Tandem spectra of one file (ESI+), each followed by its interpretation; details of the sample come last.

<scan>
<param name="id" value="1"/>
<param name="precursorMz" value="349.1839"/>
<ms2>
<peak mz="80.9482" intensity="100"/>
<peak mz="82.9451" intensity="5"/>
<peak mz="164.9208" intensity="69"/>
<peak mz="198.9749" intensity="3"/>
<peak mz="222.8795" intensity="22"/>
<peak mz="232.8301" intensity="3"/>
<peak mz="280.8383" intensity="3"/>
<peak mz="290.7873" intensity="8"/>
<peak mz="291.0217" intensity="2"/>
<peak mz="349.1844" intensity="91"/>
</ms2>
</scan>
The ion is C14H30NaO8+. This ion alone may not settle the call. Much of the strong signal is not assigned to this ion. Elutes at 38 s.

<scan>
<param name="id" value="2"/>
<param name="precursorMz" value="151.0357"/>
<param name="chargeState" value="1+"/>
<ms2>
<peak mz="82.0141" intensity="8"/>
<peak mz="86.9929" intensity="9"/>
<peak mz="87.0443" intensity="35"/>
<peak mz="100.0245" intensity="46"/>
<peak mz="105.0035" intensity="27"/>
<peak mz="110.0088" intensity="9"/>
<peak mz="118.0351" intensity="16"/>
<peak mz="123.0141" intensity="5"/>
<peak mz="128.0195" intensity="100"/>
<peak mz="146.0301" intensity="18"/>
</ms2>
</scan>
Reads as magnesium adduct ion (MgC5H7N2O2+). A better scan would help confirm this. Confidence 0.77. Elutes at 45 s.

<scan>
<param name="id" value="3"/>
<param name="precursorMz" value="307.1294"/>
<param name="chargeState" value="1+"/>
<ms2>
<peak mz="85.0285" intensity="16" ion="C4H5O2+"/>
<peak mz="117.0547" intensity="17" ion="C5H9O3+ (C10H10N2O2 lost)"/>
<peak mz="124.1122" intensity="25" ion="C8H14N+ (C7H5NO5 lost)"/>
<peak mz="144.0659" intensity="40" ion="C6H10NO3+ (C9H9NO2 lost)"/>
<peak mz="190.0709" intensity="16" ion="C7H12NO5+ (C8H7N lost)"/>
<peak mz="247.1081" intensity="19" ion="C13H15N2O3+ (C2H4O2 lost)"/>
<peak mz="263.1035" intensity="24" ion="C13H15N2O4+ (C2H4O lost)"/>
<peak mz="273.0872" intensity="54" ion="C14H13N2O4+ (CH6O lost)"/>
<peak mz="291.0980" intensity="100" ion="C14H15N2O5+ (CH4 lost)"/>
<peak mz="291.1344" intensity="53"/>
</ms2>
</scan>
Best ion formula, uncertain: C15H19N2O5+. A better scan would help confirm this. Confidence 0.84. Elutes at 67 s.

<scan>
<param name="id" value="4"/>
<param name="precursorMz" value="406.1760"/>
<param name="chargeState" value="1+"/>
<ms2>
<peak mz="83.0607" intensity="43" ion="C4H7N2+"/>
<peak mz="84.0447" intensity="100" ion="C4H6NO+"/>
<peak mz="128.0822" intensity="63" ion="C5H10N3O+"/>
<peak mz="129.0661" intensity="100" ion="C5H9N2O2+"/>
<peak mz="150.0587" intensity="99" ion="C5H12NO2S+"/>
<peak mz="211.1196" intensity="47" ion="C9H15N4O2+ (C6H13NO4S lost)"/>
<peak mz="212.1037" intensity="29" ion="C9H14N3O3+ (C6H14N2O3S lost)"/>
<peak mz="239.1143" intensity="46" ion="C10H15N4O3+ (C5H13NO3S lost)"/>
<peak mz="240.0984" intensity="78" ion="C10H14N3O4+ (C5H14N2O2S lost)"/>
<peak mz="388.1660" intensity="85" ion="C15H26N5O5S+ (H2O lost)"/>
</ms2>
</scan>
Tentatively Gln-Gln-Met, CSCCC(NC(=O)C(CCC(N)=O)NC(=O)C(N)CCC(N)=O)C(=O)O or a related isomer (C15H27N5O6S, [M+H]+). Confidence 0.54. Elutes at 71 s.
Structure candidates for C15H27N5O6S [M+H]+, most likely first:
  Gln-Gln-Met, CSCCC(NC(=O)C(CCC(N)=O)NC(=O)C(N)CCC(N)=O)C(=O)O, p=0.54
  not listed, p=0.46

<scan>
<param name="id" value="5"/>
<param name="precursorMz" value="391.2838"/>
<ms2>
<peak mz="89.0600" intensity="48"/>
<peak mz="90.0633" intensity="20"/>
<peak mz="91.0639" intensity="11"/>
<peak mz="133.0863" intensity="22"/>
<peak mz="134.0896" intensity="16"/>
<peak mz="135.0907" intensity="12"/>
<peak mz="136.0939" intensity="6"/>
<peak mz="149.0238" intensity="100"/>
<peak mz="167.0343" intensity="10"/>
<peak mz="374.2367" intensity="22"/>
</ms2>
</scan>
Fragments with one fitting formula: 133.0863 C6H13O3+, 89.0600 C4H9O2+. Possible markers: 133.0863 (polyethylene glycol unit), 89.0600 (polyethylene glycol unit). Elutes at 213 s.

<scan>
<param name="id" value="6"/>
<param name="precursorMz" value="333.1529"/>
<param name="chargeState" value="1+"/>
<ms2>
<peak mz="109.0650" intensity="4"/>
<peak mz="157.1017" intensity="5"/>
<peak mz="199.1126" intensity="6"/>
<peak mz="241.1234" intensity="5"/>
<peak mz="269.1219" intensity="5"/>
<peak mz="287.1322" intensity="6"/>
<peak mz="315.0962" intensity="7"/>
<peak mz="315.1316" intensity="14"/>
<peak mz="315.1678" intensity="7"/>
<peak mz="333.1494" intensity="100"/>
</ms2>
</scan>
Fragments with one fitting formula: 157.1017 C12H13+, 109.0650 C7H9O+. Elutes at 228 s.

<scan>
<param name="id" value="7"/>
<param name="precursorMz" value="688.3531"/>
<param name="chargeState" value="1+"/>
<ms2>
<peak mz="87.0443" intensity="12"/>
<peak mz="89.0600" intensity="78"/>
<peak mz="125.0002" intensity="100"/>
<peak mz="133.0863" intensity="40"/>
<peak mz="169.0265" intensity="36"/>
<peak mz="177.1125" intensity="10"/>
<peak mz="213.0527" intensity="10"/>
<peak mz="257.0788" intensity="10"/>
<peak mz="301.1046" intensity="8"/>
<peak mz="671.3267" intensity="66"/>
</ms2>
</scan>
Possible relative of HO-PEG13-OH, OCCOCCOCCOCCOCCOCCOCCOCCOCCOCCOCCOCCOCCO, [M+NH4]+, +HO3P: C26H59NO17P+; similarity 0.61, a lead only. Formula candidates: C31H55NNaO14+ 0.18. Precursor loses NH3 to 671.3267. Fragments with one fitting formula: 133.0863 C6H13O3+, 89.0600 C4H9O2+, 87.0443 C4H7O2+. Possible markers: 133.0863 (polyethylene glycol unit), 89.0600 (polyethylene glycol unit). Elutes at 239 s.

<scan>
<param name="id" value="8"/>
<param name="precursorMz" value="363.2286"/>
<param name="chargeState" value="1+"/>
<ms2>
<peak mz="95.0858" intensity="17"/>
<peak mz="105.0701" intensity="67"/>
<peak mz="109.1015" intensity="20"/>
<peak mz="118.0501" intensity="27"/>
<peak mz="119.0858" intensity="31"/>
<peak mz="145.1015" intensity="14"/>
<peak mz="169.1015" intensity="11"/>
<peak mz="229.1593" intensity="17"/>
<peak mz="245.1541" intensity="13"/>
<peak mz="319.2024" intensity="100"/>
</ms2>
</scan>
Formula candidates: C20H31N2O4+ 0.72. If C20H31N2O4+: assigned ions: 319.2024 C18H27N2O3+, 245.1541 C16H21O2+, 229.1593 C16H21O+, 169.1015 C13H13+, 145.1015 C11H13+, 119.0858 C9H11+, 118.0501 C4H8NO3+, 109.1015 C8H13+, 105.0701 C8H9+, 95.0858 C7H11+. Elutes at 251 s.

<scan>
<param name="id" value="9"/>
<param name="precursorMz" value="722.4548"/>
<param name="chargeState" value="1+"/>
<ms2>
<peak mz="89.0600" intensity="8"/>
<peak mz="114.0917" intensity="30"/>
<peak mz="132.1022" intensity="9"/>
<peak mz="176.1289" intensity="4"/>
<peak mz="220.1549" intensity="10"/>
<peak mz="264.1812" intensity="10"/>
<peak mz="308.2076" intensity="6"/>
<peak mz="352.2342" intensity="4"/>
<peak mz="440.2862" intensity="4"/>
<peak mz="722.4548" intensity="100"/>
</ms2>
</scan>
Formula candidates: C32H68NO16+ 0.53. If C32H68NO16+: peaks explained: 440.2862 C20H42NO9+, 352.2342 C16H34NO7+, 308.2076 C14H30NO6+, 264.1812 C12H26NO5+, 220.1549 C10H22NO4+, 176.1289 C8H18NO3+, 89.0600 C4H9O2+. Elutes at 259 s.

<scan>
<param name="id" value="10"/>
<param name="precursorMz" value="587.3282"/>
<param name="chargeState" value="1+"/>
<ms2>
<peak mz="83.0496" intensity="15" ion="C5H7O+"/>
<peak mz="87.0443" intensity="54" ion="C4H7O2+"/>
<peak mz="89.0599" intensity="100" ion="C4H9O2+"/>
<peak mz="95.0494" intensity="12" ion="C6H7O+"/>
<peak mz="99.0442" intensity="29" ion="C5H7O2+"/>
<peak mz="107.0861" intensity="12" ion="C8H11+"/>
<peak mz="111.0441" intensity="29" ion="C6H7O2+"/>
<peak mz="133.0861" intensity="69" ion="C6H13O3+"/>
<peak mz="137.0602" intensity="12" ion="C8H9O2+"/>
<peak mz="155.0708" intensity="29" ion="C8H11O3+"/>
</ms2>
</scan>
Ion C26H51O14+, likely [M+H]+ of C26H50O14; structure open. Confidence 0.85. Elutes at 265 s.
Structure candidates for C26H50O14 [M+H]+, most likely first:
  OCCOCCOCCOCCOCCOC1COC2C(OCCOCCOCCOCCOCCO)COC12 (in silico), p=0.09
  O=C(CCCCC(=O)OCCOCCOCCOCCOCCO)OCCOCCOCCOCCOCCO (in silico), p=0.04
  not listed, p=0.87

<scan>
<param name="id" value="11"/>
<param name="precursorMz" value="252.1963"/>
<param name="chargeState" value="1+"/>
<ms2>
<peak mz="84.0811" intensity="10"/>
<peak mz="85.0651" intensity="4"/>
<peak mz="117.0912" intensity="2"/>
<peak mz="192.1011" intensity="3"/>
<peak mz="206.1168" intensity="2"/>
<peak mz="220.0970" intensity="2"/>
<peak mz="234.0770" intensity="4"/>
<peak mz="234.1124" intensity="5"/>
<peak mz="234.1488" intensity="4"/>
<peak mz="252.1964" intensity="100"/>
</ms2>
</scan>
Best ion formula, uncertain: C15H26NO2+. Elutes at 269 s.

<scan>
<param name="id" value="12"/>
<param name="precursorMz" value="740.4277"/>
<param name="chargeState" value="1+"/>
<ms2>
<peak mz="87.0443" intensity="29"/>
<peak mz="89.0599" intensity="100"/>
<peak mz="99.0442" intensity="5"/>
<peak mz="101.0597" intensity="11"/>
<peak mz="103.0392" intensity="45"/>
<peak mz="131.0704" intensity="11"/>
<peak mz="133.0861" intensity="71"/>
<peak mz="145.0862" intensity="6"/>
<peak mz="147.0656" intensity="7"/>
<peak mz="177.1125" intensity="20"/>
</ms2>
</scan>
Fragments with one fitting formula: 147.0656 C6H11O4+, 145.0862 C7H13O3+, 133.0861 C6H13O3+, 131.0704 C6H11O3+, 103.0392 C4H7O3+, 101.0597 C5H9O2+, 99.0442 C5H7O2+, 89.0599 C4H9O2+, 87.0443 C4H7O2+. Possible markers: 133.0861 (polyethylene glycol unit), 89.0599 (polyethylene glycol unit). Elutes at 283 s.

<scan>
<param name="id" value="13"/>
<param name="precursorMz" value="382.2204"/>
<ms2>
<peak mz="87.0443" intensity="11" ion="C4H7O2+"/>
<peak mz="89.0599" intensity="100" ion="C4H9O2+"/>
<peak mz="99.0443" intensity="8" ion="C5H7O2+"/>
<peak mz="133.0861" intensity="46" ion="C6H13O3+"/>
<peak mz="144.0772" intensity="9"/>
<peak mz="166.0905" intensity="9"/>
<peak mz="177.1125" intensity="18" ion="C8H17O4+"/>
<peak mz="283.1752" intensity="8"/>
<peak mz="347.1501" intensity="10"/>
<peak mz="365.1606" intensity="9"/>
</ms2>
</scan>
Best ion formula, uncertain: C18H33NNaO6+. This ion alone may not settle the call. Confidence 0.66. Elutes at 297 s.

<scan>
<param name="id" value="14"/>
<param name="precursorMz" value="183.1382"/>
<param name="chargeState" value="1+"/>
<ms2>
<peak mz="81.0701" intensity="20" ion="C6H9+ (C5H10O2 lost)"/>
<peak mz="98.9843" intensity="100"/>
<peak mz="107.0857" intensity="16" ion="C8H11+ (C3H8O2 lost)"/>
<peak mz="109.1013" intensity="43" ion="C8H13+ (C3H6O2 lost)"/>
<peak mz="123.0806" intensity="19" ion="C8H11O+ (C3H8O lost)"/>
<peak mz="123.1169" intensity="26" ion="C9H15+ (C2H4O2 lost)"/>
<peak mz="127.0156" intensity="40"/>
<peak mz="133.1013" intensity="16" ion="C10H13+ (CH6O2 lost)"/>
<peak mz="151.1120" intensity="16" ion="C10H15O+ (CH4O lost)"/>
<peak mz="155.0469" intensity="13"/>
</ms2>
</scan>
The ion is C11H19O2+. Confidence 0.97. Elutes at 319 s.

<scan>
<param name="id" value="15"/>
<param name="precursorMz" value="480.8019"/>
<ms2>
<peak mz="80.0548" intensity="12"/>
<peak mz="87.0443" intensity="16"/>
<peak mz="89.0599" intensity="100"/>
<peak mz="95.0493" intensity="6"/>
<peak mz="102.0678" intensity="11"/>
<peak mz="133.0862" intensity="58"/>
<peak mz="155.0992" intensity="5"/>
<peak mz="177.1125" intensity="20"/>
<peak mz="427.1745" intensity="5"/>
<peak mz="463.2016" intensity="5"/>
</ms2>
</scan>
Fragments with one fitting formula: 133.0862 C6H13O3+, 95.0493 C6H7O+, 89.0599 C4H9O2+, 87.0443 C4H7O2+. Possible markers: 133.0862 (polyethylene glycol unit), 89.0599 (polyethylene glycol unit). Elutes at 328 s.

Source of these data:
Source given for the study: environmental samples
Mass spectrometer: Q Exactive
Preparation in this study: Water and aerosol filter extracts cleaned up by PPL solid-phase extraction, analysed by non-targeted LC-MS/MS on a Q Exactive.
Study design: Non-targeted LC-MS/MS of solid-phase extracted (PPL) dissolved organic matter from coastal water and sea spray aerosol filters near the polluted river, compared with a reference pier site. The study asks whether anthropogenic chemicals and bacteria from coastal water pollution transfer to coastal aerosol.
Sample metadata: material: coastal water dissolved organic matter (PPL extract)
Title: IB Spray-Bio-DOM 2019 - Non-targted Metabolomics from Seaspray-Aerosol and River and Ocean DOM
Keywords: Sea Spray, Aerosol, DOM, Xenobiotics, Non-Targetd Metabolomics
